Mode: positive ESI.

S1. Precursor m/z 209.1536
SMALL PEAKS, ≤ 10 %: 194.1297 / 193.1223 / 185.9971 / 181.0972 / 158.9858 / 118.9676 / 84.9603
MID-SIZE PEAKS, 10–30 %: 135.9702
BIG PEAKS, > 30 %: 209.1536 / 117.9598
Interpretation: Ion C13H21O2+, likely [M+H]+ of C13H20O2; structure open. Observed at 11.9 min.

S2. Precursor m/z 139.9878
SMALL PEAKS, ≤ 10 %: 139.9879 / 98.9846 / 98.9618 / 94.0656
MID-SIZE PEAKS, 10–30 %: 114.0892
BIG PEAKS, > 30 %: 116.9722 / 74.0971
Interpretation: Reads as inorganic or metal-containing ion. A better scan would help confirm this. Observed at 12.2 min.

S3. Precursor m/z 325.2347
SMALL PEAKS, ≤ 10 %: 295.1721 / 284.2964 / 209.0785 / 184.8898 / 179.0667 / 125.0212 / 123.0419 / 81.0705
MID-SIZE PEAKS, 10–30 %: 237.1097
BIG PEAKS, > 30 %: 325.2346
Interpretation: Best ion formula, uncertain: C17H34NaO4+. Observed at 12.1 min.

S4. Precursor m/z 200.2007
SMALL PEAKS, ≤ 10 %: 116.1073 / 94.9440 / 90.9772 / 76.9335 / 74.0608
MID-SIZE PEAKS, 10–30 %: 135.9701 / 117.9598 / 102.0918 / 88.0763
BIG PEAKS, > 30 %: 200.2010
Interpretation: The ion is C12H26NO+. Observed at 12.2 min.

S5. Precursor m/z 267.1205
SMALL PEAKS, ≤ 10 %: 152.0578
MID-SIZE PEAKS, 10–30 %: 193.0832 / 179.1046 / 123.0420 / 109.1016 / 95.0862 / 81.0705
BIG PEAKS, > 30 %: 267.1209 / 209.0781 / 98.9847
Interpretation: Ion C12H20NaO5+, likely [M+Na]+ of C12H20O5; structure open. Observed at 12.2 min.
Assigned peaks: 267.1209: C12H20NaO5+ precursor | 193.0832: C9H14NaO3+ (loss of C3H6O2) | 179.1046: C9H16NaO2+ (loss of C3H4O3) | 123.0420: C5H8NaO2+ (loss of C7H12O3) | 109.1016: C8H13+ (loss of C4H7NaO5) | 95.0862: C7H11+ (loss of C5H9NaO5) | 81.0705: C6H9+ (loss of C6H11NaO5)

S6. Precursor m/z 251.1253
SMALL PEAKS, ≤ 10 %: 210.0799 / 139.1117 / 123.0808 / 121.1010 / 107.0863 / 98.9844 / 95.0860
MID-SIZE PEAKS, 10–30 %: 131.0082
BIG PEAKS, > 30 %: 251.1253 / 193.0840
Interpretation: Ion C12H20NaO4+, likely [M+Na]+ of C12H20O4; structure open. Observed at 11.9 min.
Assigned peaks: 251.1253: C12H20NaO4+ precursor | 193.0840: C9H14NaO3+ (loss of C3H6O) | 139.1117: C9H15O+ (loss of C3H5NaO3) | 123.0808: C8H11O+ (loss of C4H9NaO3) | 121.1010: C9H13+ (loss of C3H7NaO4) | 107.0863: C8H11+ (loss of C4H9NaO4) | 95.0860: C7H11+ (loss of C5H9NaO4)

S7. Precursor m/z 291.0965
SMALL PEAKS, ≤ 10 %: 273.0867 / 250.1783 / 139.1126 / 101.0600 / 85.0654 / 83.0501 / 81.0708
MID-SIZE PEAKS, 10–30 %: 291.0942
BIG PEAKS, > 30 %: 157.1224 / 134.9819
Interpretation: Low-mass fragments fit 101.0600 C5H9O2+, 85.0654 C5H9O+, 83.0501 C5H7O+. Candidate ion formulas, none certain: C10H21NaO6P+, score 0.27. Observed at 11.9 min.

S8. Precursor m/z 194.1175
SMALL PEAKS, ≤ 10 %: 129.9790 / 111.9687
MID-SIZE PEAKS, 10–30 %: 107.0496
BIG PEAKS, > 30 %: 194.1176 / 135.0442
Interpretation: [M]+ of C11H16NO2; a weak lead is (4-carboxyphenyl)methyl-trimethylazanium, C[N+](C)(C)Cc1ccc(C(=O)O)cc1 or something close to it. Observed at 11.9 min.
Assigned peaks: 194.1176: C11H16NO2+ precursor | 135.0442: C8H7O2+ (loss of C3H9N) | 107.0496: C7H7O+ (loss of C4H9NO)
Structure candidates for C11H16NO2 [M]+, most likely first: 49% (4-carboxyphenyl)methyl-trimethylazanium, C[N+](C)(C)Cc1ccc(C(=O)O)cc1 | 6% (3-carboxyphenyl)methyl-trimethylazanium, C[N+](C)(C)Cc1cccc(C(=O)O)c1 | 45% other

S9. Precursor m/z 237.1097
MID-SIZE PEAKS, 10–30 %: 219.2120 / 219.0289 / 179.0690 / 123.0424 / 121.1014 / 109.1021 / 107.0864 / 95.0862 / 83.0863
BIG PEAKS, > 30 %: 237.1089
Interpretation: Low-mass fragments fit 121.1014 C9H13+, 109.1021 C8H13+, 107.0864 C8H11+, 95.0862 C7H11+, 83.0863 C6H11+. Observed at 12.1 min.

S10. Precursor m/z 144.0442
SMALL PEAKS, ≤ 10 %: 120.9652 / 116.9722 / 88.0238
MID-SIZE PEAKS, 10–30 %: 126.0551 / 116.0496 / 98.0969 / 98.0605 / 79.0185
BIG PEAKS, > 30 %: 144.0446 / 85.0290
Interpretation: Best ion formula, uncertain: C9H6NO+. This spectrum alone may not be enough to confirm it. Observed at 12.1 min.

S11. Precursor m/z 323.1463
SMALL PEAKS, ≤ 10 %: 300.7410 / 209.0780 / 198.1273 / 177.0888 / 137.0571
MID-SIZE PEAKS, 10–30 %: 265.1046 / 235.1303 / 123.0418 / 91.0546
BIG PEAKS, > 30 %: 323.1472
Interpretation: Best ion formula, uncertain: C15H24NaO6+. Observed at 12.4 min.

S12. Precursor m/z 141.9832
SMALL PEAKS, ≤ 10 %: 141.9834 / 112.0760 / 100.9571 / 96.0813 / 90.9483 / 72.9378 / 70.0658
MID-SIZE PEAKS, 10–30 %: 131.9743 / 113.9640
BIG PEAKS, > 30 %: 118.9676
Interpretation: Reads as chromium adduct ion (CrC2H6N2O2+). Observed at 12.0 min.

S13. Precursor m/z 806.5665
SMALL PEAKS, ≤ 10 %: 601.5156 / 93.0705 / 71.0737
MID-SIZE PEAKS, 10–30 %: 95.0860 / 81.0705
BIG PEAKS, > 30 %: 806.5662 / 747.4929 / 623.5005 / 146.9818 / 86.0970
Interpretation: Ion C44H82NNaO8P+, likely [M+Na]+ of C44H82NO8P; structure open. Class: Glycerophospholipids. Observed at 12.0 min.
Assigned peaks: 806.5662: C44H82NNaO8P+ precursor | 146.9818: C2H5NaO4P+ | 95.0860: C7H11+ | 93.0705: C7H9+ | 86.0970: C5H12N+ | 81.0705: C6H9+

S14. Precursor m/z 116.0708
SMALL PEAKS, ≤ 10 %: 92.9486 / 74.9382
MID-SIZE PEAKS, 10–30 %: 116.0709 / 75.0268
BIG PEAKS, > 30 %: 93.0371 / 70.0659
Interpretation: [M+H]+ of C5H9NO2, probably Proline, O=C(O)C1CCCN1. Observed at 12.1 min.
Assigned peaks: 116.0709: C5H10NO2+ precursor | 70.0659: C4H8N+ pyrrolinium (proline/pyrrolidine immonium)
Structure candidates for C5H9NO2 [M+H]+, most likely first: 80% Proline, O=C(O)C1CCCN1 | 20% other

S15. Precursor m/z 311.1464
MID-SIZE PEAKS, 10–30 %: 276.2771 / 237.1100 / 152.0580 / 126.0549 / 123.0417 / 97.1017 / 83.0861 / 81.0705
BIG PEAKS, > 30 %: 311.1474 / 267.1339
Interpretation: Best ion formula, uncertain: C14H24NaO6+. Observed at 12.3 min.

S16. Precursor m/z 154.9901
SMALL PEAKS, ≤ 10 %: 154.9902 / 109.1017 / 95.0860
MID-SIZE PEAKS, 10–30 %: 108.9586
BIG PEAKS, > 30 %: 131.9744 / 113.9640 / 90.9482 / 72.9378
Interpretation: Reads as inorganic or metal-containing ion. Observed at 12.0 min.

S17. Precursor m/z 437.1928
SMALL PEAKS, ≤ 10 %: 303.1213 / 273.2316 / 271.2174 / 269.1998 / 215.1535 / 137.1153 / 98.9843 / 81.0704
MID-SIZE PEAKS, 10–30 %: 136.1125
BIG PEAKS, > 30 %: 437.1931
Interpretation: Low-mass fragments fit 136.1125 C9H14N+, 81.0704 C6H9+. Observed at 12.0 min.

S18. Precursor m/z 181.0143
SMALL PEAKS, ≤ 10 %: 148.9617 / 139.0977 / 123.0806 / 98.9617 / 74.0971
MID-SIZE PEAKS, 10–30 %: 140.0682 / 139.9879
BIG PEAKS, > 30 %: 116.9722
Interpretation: Reads as inorganic or metal-containing ion. Observed at 12.2 min.

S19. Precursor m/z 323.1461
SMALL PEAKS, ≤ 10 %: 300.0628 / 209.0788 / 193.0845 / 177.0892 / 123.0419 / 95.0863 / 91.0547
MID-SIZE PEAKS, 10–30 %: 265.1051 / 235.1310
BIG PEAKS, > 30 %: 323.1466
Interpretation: Best ion formula, uncertain: C15H24NaO6+. Observed at 11.9 min.
Assigned peaks: 323.1466: C15H24NaO6+ precursor | 265.1051: C12H18NaO5+ (loss of C3H6O) | 235.1310: C12H20NaO3+ (loss of C3H4O3) | 209.0788: C9H14NaO4+ (loss of C6H10O2) | 193.0845: C9H14NaO3+ (loss of C6H10O3) | 177.0892: C9H14NaO2+ (loss of C6H10O4) | 123.0419: C5H8NaO2+ | 95.0863: C7H11+ | 91.0547: C7H7+

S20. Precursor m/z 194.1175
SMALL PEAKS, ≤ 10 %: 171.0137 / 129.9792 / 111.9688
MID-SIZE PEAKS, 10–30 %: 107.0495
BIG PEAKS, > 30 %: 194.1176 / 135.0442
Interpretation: [M]+ of C11H16NO2; a weak lead is (4-carboxyphenyl)methyl-trimethylazanium, C[N+](C)(C)Cc1ccc(C(=O)O)cc1 or something close to it. Observed at 12.3 min.
Assigned peaks: 194.1176: C11H16NO2+ precursor | 135.0442: C8H7O2+ (loss of C3H9N) | 107.0495: C7H7O+ (loss of C4H9NO)
Structure candidates for C11H16NO2 [M]+, most likely first: 49% (4-carboxyphenyl)methyl-trimethylazanium, C[N+](C)(C)Cc1ccc(C(=O)O)cc1 | 6% (3-carboxyphenyl)methyl-trimethylazanium, C[N+](C)(C)Cc1cccc(C(=O)O)c1 | 45% other

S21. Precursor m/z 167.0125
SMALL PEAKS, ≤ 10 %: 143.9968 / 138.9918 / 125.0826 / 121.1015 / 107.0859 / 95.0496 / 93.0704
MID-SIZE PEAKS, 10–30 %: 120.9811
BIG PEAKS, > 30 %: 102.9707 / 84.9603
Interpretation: Reads as inorganic or metal-containing ion. Observed at 11.9 min.

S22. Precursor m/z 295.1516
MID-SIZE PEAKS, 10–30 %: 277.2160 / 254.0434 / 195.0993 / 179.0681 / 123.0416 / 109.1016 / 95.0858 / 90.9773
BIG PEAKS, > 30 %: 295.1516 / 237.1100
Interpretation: Best ion formula, uncertain: C14H24NaO5+. Observed at 12.1 min.
Assigned peaks: 295.1516: C14H24NaO5+ precursor | 237.1100: C11H18NaO4+ (loss of C3H6O) | 195.0993: C9H16NaO3+ (loss of C5H8O2) | 179.0681: C8H12NaO3+ (loss of C6H12O2) | 123.0416: C5H8NaO2+ (loss of C9H16O3) | 109.1016: C8H13+ (loss of C6H11NaO5) | 95.0858: C7H11+

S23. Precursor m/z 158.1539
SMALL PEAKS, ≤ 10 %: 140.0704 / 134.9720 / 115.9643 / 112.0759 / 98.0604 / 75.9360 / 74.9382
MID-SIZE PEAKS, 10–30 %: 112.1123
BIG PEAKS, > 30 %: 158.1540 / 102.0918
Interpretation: Ion C9H20NO+, likely [M+H]+ of C9H19NO; structure open. A better scan would help confirm this. Observed at 11.8 min.
Assigned peaks: 158.1540: C9H20NO+ precursor | 112.1123: C7H14N+ (loss of C2H6O) | 102.0918: C5H12NO+ (loss of C4H8)

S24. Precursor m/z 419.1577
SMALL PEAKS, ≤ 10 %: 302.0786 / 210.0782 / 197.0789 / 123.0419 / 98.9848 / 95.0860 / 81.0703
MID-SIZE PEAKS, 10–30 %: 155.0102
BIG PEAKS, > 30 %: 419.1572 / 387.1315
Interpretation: Best ion formula, uncertain: C22H24N2NaO5+. Observed at 12.2 min.
Assigned peaks: 419.1572: C22H24N2NaO5+ precursor | 387.1315: C21H20N2NaO4+ (loss of CH4O)

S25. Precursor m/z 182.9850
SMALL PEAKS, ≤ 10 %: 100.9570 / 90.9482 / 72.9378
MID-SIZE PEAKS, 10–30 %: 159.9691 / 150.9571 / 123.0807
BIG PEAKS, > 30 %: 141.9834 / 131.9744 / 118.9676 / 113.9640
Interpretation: Reads as inorganic or metal-containing ion. Observed at 12.2 min.

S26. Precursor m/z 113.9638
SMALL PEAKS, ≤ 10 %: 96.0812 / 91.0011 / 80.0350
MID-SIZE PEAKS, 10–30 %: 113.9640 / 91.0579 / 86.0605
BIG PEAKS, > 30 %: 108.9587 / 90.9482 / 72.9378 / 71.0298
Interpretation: Reads as iron adduct ion (FeC2H4NO+). Observed at 11.9 min.

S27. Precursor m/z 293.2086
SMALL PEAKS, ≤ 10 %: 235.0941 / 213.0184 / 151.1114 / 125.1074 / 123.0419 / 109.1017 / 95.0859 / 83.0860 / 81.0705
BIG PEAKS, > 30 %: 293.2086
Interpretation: Low-mass fragments fit 109.1017 C8H13+, 95.0859 C7H11+, 83.0860 C6H11+, 81.0705 C6H9+. Observed at 12.3 min.

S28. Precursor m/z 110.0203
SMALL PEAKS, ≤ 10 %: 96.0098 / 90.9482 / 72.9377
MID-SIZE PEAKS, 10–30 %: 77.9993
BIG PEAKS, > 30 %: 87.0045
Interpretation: Reads as magnesium adduct ion (MgC2H4N3O+). A better scan would help confirm this. Observed at 12.1 min.

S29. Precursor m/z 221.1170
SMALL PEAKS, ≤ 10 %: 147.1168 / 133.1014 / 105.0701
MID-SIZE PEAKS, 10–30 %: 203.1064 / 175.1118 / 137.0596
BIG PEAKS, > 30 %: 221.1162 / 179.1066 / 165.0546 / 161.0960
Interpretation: Mass differences fit C2H2O to 179.1066, CH2O2 to 175.1118, C4H8 to 165.0546, C2H4O2 to 161.0960. Low-mass fragments fit 147.1168 C11H15+, 133.1014 C10H13+, 105.0701 C8H9+. Observed at 12.2 min.

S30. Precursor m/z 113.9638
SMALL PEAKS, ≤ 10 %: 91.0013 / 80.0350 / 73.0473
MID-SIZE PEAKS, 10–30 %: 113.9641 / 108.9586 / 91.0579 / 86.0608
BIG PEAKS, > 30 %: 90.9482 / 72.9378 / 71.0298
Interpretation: Reads as iron adduct ion (FeC2H4NO+). Observed at 12.3 min.

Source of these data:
Acquired on: Q Exactive
Run type: blank
Title: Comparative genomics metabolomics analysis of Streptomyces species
